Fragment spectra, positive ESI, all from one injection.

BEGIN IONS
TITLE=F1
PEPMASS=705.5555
184.073 100 C5H15NO4P+
683.546 3
701.560 52
705.553 47 precursor
END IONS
Likely formula C38H77N2O7P ([M+H]+, ion C38H78N2O7P+). (p = 0.80). Elutes at 5.3 min.

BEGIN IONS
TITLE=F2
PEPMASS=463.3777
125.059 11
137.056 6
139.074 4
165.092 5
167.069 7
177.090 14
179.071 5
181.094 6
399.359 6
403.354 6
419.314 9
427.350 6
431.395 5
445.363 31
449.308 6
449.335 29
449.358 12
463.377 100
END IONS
Ion formula probably C29H51O4+. Elutes at 5.0 min.

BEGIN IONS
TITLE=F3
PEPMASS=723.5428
184.073 1
540.475 14
664.467 23 C36H68NNaO6P+
701.556 1
705.555 3
721.223 1
723.540 100 precursor
END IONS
Likely formula C39H77N2O6P ([M+Na]+, ion C39H77N2NaO6P+). (p = 0.84). Elutes at 5.3 min.

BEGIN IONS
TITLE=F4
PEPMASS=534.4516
88.078 16
88.113 100 C5H14N+
143.157 5
159.077 3
308.210 8
391.275 9
391.292 21
413.267 52
428.380 5
436.337 40
436.358 5 C30H46NO+
460.280 10
461.361 10 C29H49O4+
478.354 2
478.387 45 C29H52NO4+
478.414 7
517.335 8
534.454 53 precursor
END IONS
Ion formula probably C33H60NO4+. A better scan would help confirm this. (p = 0.72). Elutes at 5.6 min.

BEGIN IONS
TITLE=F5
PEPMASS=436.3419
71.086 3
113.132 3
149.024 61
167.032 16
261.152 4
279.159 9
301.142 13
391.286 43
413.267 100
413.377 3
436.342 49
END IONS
The ion is C26H46NO4+. A better scan would help confirm this. Elutes at 5.5 min.

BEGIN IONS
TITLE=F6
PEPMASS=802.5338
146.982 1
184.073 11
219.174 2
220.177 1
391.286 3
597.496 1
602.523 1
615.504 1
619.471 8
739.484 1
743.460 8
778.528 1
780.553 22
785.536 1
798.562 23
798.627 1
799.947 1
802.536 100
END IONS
Ion formula probably C44H78NNaO8P+. Elutes at 5.6 min.

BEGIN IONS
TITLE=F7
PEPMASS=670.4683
119.085 26 C9H11+
385.294 2
519.368 3
621.308 2
621.347 8
653.440 100 C40H61O7+
666.366 4
670.467 44 precursor
END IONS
Likely formula C40H60O7 ([M+NH4]+, ion C40H64NO7+). (p = 0.78). Elutes at 5.5 min.
Candidates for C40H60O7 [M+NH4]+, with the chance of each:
- CCCCCCCCCCCCCCCCCC(=O)OCC(O)C1OC(c2ccc(C)cc2)OC2COC(c3ccc(C)cc3)OC21 (0.30)
- CCCCCCCCCCCCCCCCCC(=O)OCC(O)C1OC(c2ccc(C)c(C)c2)OC2COC(c3ccccc3)OC21 (in silico) (0.03)
- CCCCCCCCCCCCCCCC(=O)OCC(O)C1OC(c2ccc(CC)cc2)OC2COC(c3ccc(CC)cc3)OC21 (in silico) (0.03)
- other (0.64)

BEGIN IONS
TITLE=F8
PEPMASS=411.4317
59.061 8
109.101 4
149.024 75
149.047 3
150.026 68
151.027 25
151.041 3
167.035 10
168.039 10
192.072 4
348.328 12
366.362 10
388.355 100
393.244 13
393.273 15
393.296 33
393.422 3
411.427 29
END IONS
Small ions: 168.039 C6H6N3O3+, 59.061 C2H7N2+. Elutes at 5.5 min.

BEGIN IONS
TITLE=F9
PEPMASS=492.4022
102.128 44 C6H16N+
149.023 72 C8H5O3+
167.033 13 C8H7O4+
191.069 10
251.046 8
261.149 5 C16H21O3+
279.156 17
307.101 3
363.175 14
391.284 91 C24H39O4+
419.236 11
433.346 6
436.096 3
436.345 100 C26H46NO4+
436.374 13
475.275 4
475.298 19
492.401 27 precursor
END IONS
Ion formula probably C30H54NO4+. (p = 0.79). Elutes at 5.2 min.

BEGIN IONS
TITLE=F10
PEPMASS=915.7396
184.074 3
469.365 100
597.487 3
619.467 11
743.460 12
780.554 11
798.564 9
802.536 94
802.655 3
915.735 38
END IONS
Ion formula probably C58H100NaO6+. Elutes at 5.6 min.

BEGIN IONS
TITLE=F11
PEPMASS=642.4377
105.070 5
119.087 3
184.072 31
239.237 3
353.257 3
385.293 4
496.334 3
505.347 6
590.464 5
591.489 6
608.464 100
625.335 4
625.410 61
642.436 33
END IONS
Neutral losses: NH3 to 625.410. Small ions: 105.070 C8H9+. Elutes at 5.1 min.

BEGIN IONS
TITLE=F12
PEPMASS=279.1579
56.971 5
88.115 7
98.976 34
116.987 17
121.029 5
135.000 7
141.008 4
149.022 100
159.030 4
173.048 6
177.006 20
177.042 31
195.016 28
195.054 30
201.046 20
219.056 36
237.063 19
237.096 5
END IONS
The ion is C16H23O4+. Possibly formed in the source. Some main peaks are unassigned, so the spectrum may be mixed. Elutes at 5.1 min.

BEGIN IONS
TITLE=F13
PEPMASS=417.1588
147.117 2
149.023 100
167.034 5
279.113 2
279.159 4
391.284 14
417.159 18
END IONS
Ranked ion formulas (unconfirmed): C20H25N4O4S+ (86% of fragment height); C21H26N2O5P+ (82% of fragment height). Elutes at 5.2 min.

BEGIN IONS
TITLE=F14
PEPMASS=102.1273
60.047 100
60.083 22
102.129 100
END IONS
Ion formula probably C6H16N+. Elutes at 5.2 min.

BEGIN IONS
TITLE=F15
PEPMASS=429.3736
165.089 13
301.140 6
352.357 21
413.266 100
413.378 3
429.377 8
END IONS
The ion is C29H49O2+. A better scan would help confirm this. Some main peaks are unassigned, so the spectrum may be mixed. Elutes at 5.3 min.

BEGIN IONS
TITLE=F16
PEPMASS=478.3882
88.077 7
88.113 100
149.023 21 C8H5O3+
167.032 6
209.079 3
279.158 6 C16H23O4+
383.266 2
391.283 34 C24H39O4+
413.267 53
419.313 3
429.373 6
436.165 2
436.340 30 C26H46NO4+
478.386 28 precursor
END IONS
Ion formula probably C29H52NO4+. A better scan would help confirm this. (p = 0.74). Elutes at 5.6 min.

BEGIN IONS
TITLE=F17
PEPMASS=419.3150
57.071 6 C4H9+
71.087 9
85.103 5
127.148 3
149.023 100 C8H5O3+
150.025 15
153.054 4 C8H9O3+
167.033 7 C8H7O4+
275.164 6 C17H23O3+
279.159 6 C16H23O4+
293.172 4
391.288 23
392.283 14
409.248 2
409.298 3
409.331 17
409.414 3
419.318 23 precursor
END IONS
Ion formula probably C26H43O4+. Class: Benzene and substituted derivatives. (p = 0.54). Elutes at 5.0 min.
Candidates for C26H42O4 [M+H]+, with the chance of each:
- 2-(15-methylheptadecoxycarbonyl)benzoic acid, CCC(C)CCCCCCCCCCCCCCOC(=O)c1ccccc1C(=O)O (0.06)
- Diisononyl phthalate, CC(C)CCCCCCOC(=O)c1ccccc1C(=O)OCCCCCCC(C)C (0.06)
- 2-(16-methylheptadecoxycarbonyl)benzoic acid, CC(C)CCCCCCCCCCCCCCCOC(=O)c1ccccc1C(=O)O (0.05)
- other (0.83)

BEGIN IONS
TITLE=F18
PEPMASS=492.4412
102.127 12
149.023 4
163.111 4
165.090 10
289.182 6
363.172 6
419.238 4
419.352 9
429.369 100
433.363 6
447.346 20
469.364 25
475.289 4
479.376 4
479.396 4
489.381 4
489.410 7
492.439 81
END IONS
Ion formula probably C31H58NO3+. A better scan would help confirm this. Elutes at 5.5 min.

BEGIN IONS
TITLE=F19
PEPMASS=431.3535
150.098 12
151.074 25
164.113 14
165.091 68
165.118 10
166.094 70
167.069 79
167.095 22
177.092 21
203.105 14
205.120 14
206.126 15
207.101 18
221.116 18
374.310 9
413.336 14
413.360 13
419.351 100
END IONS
No annotation. Elutes at 5.5 min.

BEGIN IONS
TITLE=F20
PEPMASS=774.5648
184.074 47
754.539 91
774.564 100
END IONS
Ion formula probably C42H81NO9P+. Elutes at 5.6 min.

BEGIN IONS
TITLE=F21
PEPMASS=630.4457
104.108 2 C5H14NO+
146.981 1
184.073 8
425.399 3 C27H53O3+
571.373 39 C29H57NaO7P+
590.453 5
608.464 51
630.447 100 precursor
END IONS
Ion formula probably C32H66NNaO7P+. Class: Glycerophospholipids. (p = 0.84). Elutes at 5.2 min.

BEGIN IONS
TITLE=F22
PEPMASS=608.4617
124.999 1
184.073 56 C5H15NO4P+
283.169 1
384.337 2
463.386 1
496.340 13 C24H51NO7P+
496.370 3
496.414 4 C26H59NO5P+
590.454 2 C32H65NO6P+
591.484 6
608.462 100 precursor
END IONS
Likely formula C32H66NO7P ([M+H]+, ion C32H67NO7P+). (p = 0.76). Elutes at 5.1 min.

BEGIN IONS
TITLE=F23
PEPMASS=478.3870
88.076 4
88.113 100 C5H14N+
149.022 18 C8H5O3+
167.035 4
279.157 5 C16H23O4+
354.375 6 C23H48NO+
391.286 19 C24H39O4+
419.315 3
436.342 18 C26H46NO4+
478.386 33 precursor
END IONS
Ion formula probably C29H52NO4+. (p = 0.83). Elutes at 5.1 min.

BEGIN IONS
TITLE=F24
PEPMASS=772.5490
184.073 17 C5H15NO4P+
754.539 12 C42H77NO8P+
770.076 1
772.550 100 precursor
END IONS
Likely the lipid PC 34:3;O (C42H78NO9P, [M+H]+). (p = 0.82). Elutes at 5.4 min.

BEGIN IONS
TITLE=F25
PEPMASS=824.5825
184.073 11 C5H15NO4P+
524.500 1
575.501 1 C37H67O4+
616.178 2
624.502 1
641.455 1 C36H66O7P+
641.504 1
648.495 2 C35H71NO7P+
707.566 8
765.457 1
765.506 1 C43H74O9P+
806.568 14 C46H81NO8P+
807.534 1
824.578 100 precursor
END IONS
Likely formula C46H82NO9P ([M+H]+, ion C46H83NO9P+). (p = 0.73). Elutes at 5.3 min.

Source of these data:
Source: Mus musculus
Treatment: maternal Western diet plus BPA
Time: 10 months
Material: plasma
Dataset: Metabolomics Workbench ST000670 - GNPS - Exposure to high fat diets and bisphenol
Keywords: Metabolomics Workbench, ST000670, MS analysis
